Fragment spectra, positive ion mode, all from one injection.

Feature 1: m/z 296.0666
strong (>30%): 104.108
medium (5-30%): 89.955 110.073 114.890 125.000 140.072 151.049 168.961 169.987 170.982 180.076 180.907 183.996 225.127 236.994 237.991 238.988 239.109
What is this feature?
Losses from the precursor: C3H9N to 236.994. By mass alone: 104.108 C5H14NO+. tR 0.3 min.

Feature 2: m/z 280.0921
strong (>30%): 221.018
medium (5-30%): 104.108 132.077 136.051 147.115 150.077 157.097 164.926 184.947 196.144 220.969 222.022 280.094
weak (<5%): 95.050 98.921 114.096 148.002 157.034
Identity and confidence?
Tentatively Glycero-3-phosphocholine, C[N+](C)(C)CCOP(=O)([O-])OCC(O)CO (C8H20NO6P, [M+Na]+). Class: Glycerophospholipids. (p = 0.58). tR 0.3 min.
Peak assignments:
  m/z 221.018 C5H11NaO6P+ loss of C3H9N
  m/z 280.094 precursor
Candidates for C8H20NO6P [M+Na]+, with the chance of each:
  Glycero-3-phosphocholine, C[N+](C)(C)CCOP(=O)([O-])OCC(O)CO 0.58
  beta-glycerylphosphocholine, C[N+](C)(C)CCOP(=O)([O-])OC(CO)CO 0.14
  not listed 0.28

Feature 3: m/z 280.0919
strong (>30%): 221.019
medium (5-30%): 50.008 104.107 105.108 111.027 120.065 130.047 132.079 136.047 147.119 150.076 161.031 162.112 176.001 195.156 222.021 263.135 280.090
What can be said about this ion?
Tentatively Glycero-3-phosphocholine, C[N+](C)(C)CCOP(=O)([O-])OCC(O)CO (C8H20NO6P, [M+Na]+). Class: Glycerophospholipids. This scan alone may not settle the call. (p = 0.54). tR 0.3 min.
Peak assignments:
  m/z 104.107 C5H14NO+ loss of C3H6NaO5P
  m/z 120.065 C4H10NO3+ loss of C4H10NaO3P
  m/z 130.047 C3H9NNaO3+ loss of C5H11O3P
  m/z 162.112 C7H16NO3+ loss of CH4NaO3P
  m/z 221.019 C5H11NaO6P+ loss of C3H9N
  m/z 280.090 precursor
Candidates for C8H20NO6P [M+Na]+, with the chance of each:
  Glycero-3-phosphocholine, C[N+](C)(C)CCOP(=O)([O-])OCC(O)CO 0.54
  beta-glycerylphosphocholine, C[N+](C)(C)CCOP(=O)([O-])OC(CO)CO 0.10
  not listed 0.36

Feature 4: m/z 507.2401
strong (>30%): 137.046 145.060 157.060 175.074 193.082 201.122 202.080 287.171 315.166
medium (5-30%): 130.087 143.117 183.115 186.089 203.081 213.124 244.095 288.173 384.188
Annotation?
By mass alone: 157.060 C6H9N2O3+, 145.060 C5H9N2O3+. tR 0.5 min.

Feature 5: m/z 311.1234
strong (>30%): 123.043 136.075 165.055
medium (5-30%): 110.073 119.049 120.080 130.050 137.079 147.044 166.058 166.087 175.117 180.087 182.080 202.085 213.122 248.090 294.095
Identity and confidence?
Likely Glutamyltyrosine, NC(CCC(=O)NC(Cc1ccc(O)cc1)C(=O)O)C(=O)O (C14H18N2O6, [M+H]+). Class: Carboxylic acids and derivatives. (p = 0.89). tR 0.6 min.
Peak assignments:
  m/z 119.049 C8H7O+ loss of C6H12N2O5
  m/z 120.080 C8H10N+ phenylalanine immonium
  m/z 123.043 C7H7O2+ loss of C7H12N2O4
  m/z 130.050 C5H8NO3+ loss of C9H11NO3
  m/z 136.075 C8H10NO+ tyrosine immonium
  m/z 147.044 C9H7O2+ loss of C5H12N2O4
  m/z 165.055 C9H9O3+ loss of C5H10N2O3
  m/z 166.087 C9H12NO2+ loss of C5H7NO4
  m/z 180.087 C6H14NO5+ loss of C8H5NO
  m/z 182.080 C9H12NO3+ loss of C5H7NO3
  m/z 202.085 C12H12NO2+ loss of C2H7NO4
  m/z 213.122 C10H17N2O3+ loss of C4H2O3
  m/z 248.090 C13H14NO4+ loss of CH5NO2
  m/z 294.095 C14H16NO6+ loss of NH3
Candidates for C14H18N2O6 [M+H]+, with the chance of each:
  Glutamyltyrosine, NC(CCC(=O)NC(Cc1ccc(O)cc1)C(=O)O)C(=O)O 0.89
  not listed 0.11

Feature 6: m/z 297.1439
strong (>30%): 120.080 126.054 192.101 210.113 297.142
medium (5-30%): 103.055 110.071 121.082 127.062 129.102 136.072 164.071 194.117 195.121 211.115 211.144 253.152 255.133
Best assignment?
Best ion formula, uncertain: C14H21N2O5+. Class: Carboxylic acids and derivatives. (p = 0.68). tR 0.6 min.
Peak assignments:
  m/z 103.055 C8H7+ loss of C6H14N2O5
  m/z 120.080 C8H10N+ loss of C6H11NO5
  m/z 126.054 C6H8NO2+ loss of C8H13NO3
  m/z 129.102 C6H13N2O+ loss of C8H8O4
  m/z 164.071 C9H10NO2+ loss of C5H11NO3
  m/z 192.101 C11H14NO2+ loss of C3H7NO3
  m/z 194.117 C11H16NO2+ loss of C3H5NO3
  m/z 210.113 C11H16NO3+ loss of C3H5NO2
  m/z 211.144 C11H19N2O2+ loss of C3H2O3
  m/z 253.152 C13H21N2O3+ loss of CO2
  m/z 255.133 C12H19N2O4+ loss of C2H2O
  m/z 297.142 precursor
Candidates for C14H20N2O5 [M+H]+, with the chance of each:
  CC(=O)NC(CCCCn1cc(O)c(=O)cc1C)C(=O)O (in silico) 0.09
  CC(=O)NC(CCCCn1ccc(=O)c(O)c1C)C(=O)O (in silico) 0.04
  not listed 0.87

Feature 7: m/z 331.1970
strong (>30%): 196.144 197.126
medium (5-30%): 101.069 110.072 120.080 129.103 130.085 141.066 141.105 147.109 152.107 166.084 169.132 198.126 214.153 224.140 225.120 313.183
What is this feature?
By mass alone: 129.103 C6H13N2O+, 120.080 C8H10N+. tR 0.6 min.

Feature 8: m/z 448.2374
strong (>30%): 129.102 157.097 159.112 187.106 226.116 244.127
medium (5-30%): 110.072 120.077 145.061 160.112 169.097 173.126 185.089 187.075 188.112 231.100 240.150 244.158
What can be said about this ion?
By mass alone: 160.112 C11H14N+. tR 0.7 min.

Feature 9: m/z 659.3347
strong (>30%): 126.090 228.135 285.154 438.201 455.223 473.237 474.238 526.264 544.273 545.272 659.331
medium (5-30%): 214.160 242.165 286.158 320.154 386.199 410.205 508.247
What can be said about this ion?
Tentative formulas, best first: C31H51N2O13+ (96% of fragment height). tR 0.8 min.

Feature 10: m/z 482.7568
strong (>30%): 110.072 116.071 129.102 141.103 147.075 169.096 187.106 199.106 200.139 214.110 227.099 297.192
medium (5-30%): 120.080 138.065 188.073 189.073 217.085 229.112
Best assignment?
By mass alone: 147.075 C5H11N2O3+, 141.103 C7H13N2O+, 120.080 C8H10N+, 116.071 C5H10NO2+. tR 1.0 min.

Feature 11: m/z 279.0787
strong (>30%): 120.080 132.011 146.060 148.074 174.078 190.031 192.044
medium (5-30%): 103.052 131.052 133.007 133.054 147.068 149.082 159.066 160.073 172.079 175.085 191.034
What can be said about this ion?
Likely O=C(O)C1CSC(Cc2c[nH]c3ccc(O)cc23)N1 (C13H14N2O3S, [M+H]+). Class: Carboxylic acids and derivatives. (p = 0.71). tR 1.1 min.
Peak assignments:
  m/z 120.080 C8H10N+ loss of C5H5NO3S
  m/z 131.052 C6H11OS+ loss of C7H4N2O2
  m/z 132.011 C4H6NO2S+ loss of C9H9NO
  m/z 146.060 C9H8NO+ loss of C4H7NO2S
  m/z 147.068 C9H9NO+•
  m/z 148.074 C9H10NO+ loss of C4H5NO2S
  m/z 149.082 C9H11NO+•
  m/z 159.066 C10H9NO+•
  m/z 174.078 C10H10N2O+•
  m/z 175.085 C10H11N2O+ loss of C3H4O2S
  m/z 190.031 C10H8NOS+ loss of C3H7NO2
Candidates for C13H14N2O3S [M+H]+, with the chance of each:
  O=C(O)C1CSC(Cc2c[nH]c3ccc(O)cc23)N1 0.71
  not listed 0.29

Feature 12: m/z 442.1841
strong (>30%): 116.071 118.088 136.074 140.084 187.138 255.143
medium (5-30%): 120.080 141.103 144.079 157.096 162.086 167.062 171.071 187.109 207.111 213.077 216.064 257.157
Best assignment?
Best ion formula, uncertain: C24H28NO7+. tR 1.4 min.

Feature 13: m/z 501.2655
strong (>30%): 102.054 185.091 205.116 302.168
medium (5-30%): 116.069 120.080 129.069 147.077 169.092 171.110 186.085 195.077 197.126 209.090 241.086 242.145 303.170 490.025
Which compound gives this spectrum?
By mass alone: 120.080 C8H10N+, 102.054 C4H8NO2+. tR 1.8 min.

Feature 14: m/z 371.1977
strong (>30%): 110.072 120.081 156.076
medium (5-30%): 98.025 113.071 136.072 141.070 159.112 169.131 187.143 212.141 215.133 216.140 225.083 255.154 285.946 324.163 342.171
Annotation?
By mass alone: 141.070 C11H9+, 120.081 C8H10N+, 113.071 C5H9N2O+. tR 1.9 min.

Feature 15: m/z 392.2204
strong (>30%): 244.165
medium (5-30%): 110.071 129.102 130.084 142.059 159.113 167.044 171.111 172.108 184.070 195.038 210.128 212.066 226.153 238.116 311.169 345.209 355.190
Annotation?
By mass alone: 142.059 C5H8N3O2+, 129.102 C6H13N2O+. tR 2.0 min.

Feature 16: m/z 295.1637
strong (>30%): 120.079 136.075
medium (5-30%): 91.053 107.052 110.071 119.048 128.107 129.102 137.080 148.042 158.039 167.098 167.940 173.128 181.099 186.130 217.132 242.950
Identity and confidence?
Likely formula C15H22N2O4 ([M+H]+, ion C15H23N2O4+). This scan alone may not settle the call. (p = 0.85). tR 2.1 min.
Peak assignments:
  m/z 91.053 C7H7+
  m/z 119.048 C8H7O+ loss of C7H16N2O3
  m/z 120.079 C8H10N+ loss of C7H13NO4
  m/z 128.107 C7H14NO+ loss of C8H9NO3
  m/z 129.102 C6H13N2O+ loss of C9H10O3
  m/z 136.075 C8H10NO+ loss of C7H13NO3
  m/z 173.128 C8H17N2O2+ loss of C7H6O2
  m/z 181.099 C14H13+ loss of CH10N2O4
  m/z 217.132 C13H17N2O+ loss of C2H6O3

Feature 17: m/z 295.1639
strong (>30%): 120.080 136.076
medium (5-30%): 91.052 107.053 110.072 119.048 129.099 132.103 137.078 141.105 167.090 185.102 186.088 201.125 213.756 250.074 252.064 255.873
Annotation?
Likely formula C15H22N2O4 ([M+H]+, ion C15H23N2O4+). Class: Carboxylic acids and derivatives. (p = 0.77). tR 2.2 min.
Peak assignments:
  m/z 119.048 C8H7O+ loss of C7H16N2O3
  m/z 120.080 C8H10N+ loss of C7H13NO4
  m/z 136.076 C8H10NO+ loss of C7H13NO3
Candidates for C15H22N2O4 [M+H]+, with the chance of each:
  CCCCC(NC(=O)C(N)Cc1ccc(O)cc1)C(=O)O 0.15
  H-Tyr-Leu-OH, CC(C)CC(NC(=O)C(N)Cc1ccc(O)cc1)C(=O)O 0.13
  H-Tyr-Ile-OH, CCC(C)C(NC(=O)C(N)Cc1ccc(O)cc1)C(=O)O 0.05
  H-Leu-Tyr-OH, CC(C)CC(N)C(=O)NC(Cc1ccc(O)cc1)C(=O)O 0.04
  not listed 0.63

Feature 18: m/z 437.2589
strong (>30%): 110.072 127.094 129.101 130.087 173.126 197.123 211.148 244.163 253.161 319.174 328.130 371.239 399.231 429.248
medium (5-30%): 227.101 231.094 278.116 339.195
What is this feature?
Unassigned. tR 2.4 min.

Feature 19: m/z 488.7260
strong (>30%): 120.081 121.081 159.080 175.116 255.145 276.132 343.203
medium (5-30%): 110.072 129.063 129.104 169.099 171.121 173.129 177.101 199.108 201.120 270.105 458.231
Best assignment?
By mass alone: 120.081 C8H10N+. tR 2.6 min.

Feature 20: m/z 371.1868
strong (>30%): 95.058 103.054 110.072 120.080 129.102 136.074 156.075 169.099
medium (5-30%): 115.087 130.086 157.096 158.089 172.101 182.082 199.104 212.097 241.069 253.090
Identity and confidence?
By mass alone: 130.086 C6H12NO2+, 115.087 C5H11N2O+, 103.054 C8H7+. tR 2.6 min.

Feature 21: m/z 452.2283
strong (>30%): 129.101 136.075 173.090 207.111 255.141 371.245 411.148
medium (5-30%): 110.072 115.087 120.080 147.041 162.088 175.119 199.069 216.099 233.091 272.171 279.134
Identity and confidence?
By mass alone: 120.080 C8H10N+, 115.087 C5H11N2O+. tR 2.7 min.

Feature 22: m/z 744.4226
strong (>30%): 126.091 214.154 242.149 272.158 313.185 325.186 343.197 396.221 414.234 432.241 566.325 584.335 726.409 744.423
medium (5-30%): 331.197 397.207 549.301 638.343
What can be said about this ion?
Losses from the precursor: H2O to 726.409. By mass alone: 126.091 C7H12NO+. tR 2.7 min.

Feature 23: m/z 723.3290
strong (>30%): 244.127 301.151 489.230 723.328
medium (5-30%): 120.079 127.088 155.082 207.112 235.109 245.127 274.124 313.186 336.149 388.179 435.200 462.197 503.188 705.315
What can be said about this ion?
Losses from the precursor: H2O to 705.315. Tentative formulas, best first: C30H51N4O16+ (95% of fragment height). tR 2.7 min.

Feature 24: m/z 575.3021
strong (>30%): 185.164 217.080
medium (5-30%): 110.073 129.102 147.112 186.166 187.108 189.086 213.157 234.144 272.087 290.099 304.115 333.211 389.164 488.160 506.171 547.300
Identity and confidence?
By mass alone: 147.112 C6H15N2O2+. tR 2.8 min.

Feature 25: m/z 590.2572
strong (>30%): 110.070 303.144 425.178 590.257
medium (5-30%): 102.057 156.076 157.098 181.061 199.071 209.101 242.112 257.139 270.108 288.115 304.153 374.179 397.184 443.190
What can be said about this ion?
Likely formula C26H35N7O9 ([M+H]+, ion C26H36N7O9+). This scan alone may not settle the call. (p = 0.72). tR 2.8 min.
Peak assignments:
  m/z 110.070 C5H8N3+
  m/z 156.076 C6H10N3O2+
  m/z 181.061 C11H7N3+•
  m/z 257.139 C14H17N4O+
  m/z 590.257 precursor
Candidates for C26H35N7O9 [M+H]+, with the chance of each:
  CC(NC(=O)C(CO)NC(=O)C(N)CCC(=O)O)C(=O)NC(Cc1cnc[nH]1)C(=O)NC(Cc1ccccc1)C(=O)O (in silico) 0.15
  not listed 0.85

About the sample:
Species: Mus musculus
Instrument: maXis
Preparation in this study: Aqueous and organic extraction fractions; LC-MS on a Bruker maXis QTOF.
Sample: extract: aqueous
Data set: Mouse dataset
Repository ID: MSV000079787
